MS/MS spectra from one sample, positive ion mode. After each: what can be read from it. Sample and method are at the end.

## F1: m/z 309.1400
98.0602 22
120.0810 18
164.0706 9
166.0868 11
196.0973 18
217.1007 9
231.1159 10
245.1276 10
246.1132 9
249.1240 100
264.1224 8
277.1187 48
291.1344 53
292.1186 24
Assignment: Likely metal adduct ion. (p = 0.57). RT = 210 s

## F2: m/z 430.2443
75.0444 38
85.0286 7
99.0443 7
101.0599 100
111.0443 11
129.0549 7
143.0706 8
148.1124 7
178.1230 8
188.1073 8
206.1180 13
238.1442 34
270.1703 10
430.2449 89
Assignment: Best ion formula, uncertain: C21H36NO8+. (p = 0.75). RT = 212 s

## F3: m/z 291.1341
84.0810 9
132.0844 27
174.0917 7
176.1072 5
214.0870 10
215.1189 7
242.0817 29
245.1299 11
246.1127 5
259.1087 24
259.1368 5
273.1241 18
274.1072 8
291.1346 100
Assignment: Losses from the precursor: NH3 to 274.1072, H2O to 273.1241, CH4O to 259.1087, CH3NO to 246.1127. Best ion formula, uncertain: C15H19N2O4+. A better scan would help confirm this. (p = 0.77). RT = 216 s

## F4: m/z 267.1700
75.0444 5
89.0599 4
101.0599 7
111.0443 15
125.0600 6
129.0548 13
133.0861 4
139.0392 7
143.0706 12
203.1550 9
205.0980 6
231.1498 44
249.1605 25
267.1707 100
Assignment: Losses from the precursor: H2O to 249.1605, 2 H2O to 231.1498, CH2O2 + H2O to 203.1550. Peaks explained: 249.1605 C14H21N2O2+, 231.1498 C14H19N2O+, 203.1550 C13H19N2+, 143.0706 C7H11O3+, 129.0548 C6H9O3+, 111.0443 C6H7O2+. Ion C14H23N2O3+, likely [M+H]+ of C14H22N2O3; structure open. (p = 0.86). RT = 217 s

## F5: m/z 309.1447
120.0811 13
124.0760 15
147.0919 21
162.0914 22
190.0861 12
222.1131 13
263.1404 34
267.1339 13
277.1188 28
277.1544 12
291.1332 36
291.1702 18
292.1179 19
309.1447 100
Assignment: Losses from the precursor: NH3 to 292.1179, H2O to 291.1332, CH4O to 277.1188, C6H10O5 to 147.0919. Main product ions: 277.1188 C14H17N2O4+, 263.1404 C14H19N2O3+. Composition C15H21N2O5+; not identified further. (p = 0.97). RT = 217 s

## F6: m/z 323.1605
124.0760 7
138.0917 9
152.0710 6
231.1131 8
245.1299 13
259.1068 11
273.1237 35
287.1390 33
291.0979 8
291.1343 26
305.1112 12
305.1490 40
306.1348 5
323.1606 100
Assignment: Losses from the precursor: NH3 to 306.1348, H2O to 305.1490, CH4O to 291.1343, 2 H2O to 287.1390. Composition C16H23N2O5+; not identified further. (p = 0.98). RT = 217 s

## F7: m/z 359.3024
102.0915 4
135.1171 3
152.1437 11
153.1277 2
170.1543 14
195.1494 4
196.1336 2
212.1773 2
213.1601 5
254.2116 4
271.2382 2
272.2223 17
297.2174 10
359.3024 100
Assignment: Low-mass fragments fit 170.1543 C10H20NO+, 153.1277 C10H17O+, 152.1437 C10H18N+, 135.1171 C10H15+, 102.0915 C5H12NO+. Ranked ion formulas (unconfirmed): C18H39N4O3+ (score 0.37, explains 92%). RT = 230 s

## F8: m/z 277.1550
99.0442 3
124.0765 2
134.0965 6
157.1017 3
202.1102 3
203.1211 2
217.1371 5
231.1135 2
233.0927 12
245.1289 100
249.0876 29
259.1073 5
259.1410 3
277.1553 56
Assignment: Losses from the precursor: CH4O to 245.1289. Fragments: 245.1289 C14H17N2O2+, 233.0927 C12H13N2O3+, 134.0965 C9H12N+. Best ion formula, uncertain: C15H21N2O3+. (p = 0.56). RT = 232 s

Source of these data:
Source given for the study: environmental samples
MS platform: Q Exactive
Setting: coral reef, Moorea
Material: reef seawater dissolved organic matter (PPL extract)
Extract: solid-phase extraction (PPL)
Project: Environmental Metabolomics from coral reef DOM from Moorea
